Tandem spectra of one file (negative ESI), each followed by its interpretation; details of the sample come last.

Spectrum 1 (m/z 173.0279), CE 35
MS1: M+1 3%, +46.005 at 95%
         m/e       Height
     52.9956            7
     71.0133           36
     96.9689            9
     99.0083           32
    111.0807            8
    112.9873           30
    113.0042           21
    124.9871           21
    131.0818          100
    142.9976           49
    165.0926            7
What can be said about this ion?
Not annotated. RT = 0.8 min

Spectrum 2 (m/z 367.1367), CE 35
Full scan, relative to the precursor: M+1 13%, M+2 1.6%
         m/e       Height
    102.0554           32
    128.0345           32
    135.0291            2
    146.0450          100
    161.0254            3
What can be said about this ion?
Unknown. RT = 0.8 min

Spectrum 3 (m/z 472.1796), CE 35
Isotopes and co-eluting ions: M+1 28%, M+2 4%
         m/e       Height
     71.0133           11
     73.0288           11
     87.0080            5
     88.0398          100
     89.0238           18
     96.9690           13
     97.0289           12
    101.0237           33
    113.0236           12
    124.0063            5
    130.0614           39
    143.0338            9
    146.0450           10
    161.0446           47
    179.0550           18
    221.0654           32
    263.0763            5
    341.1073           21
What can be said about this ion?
Not annotated. RT = 0.8 min

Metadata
Organism: Homo sapiens
Acquired on: Thermo Fusion Tribrid Orbitrap
Treatment: none (non-IBD control)
Clinical group: non-IBD control
Material: colon biopsy
This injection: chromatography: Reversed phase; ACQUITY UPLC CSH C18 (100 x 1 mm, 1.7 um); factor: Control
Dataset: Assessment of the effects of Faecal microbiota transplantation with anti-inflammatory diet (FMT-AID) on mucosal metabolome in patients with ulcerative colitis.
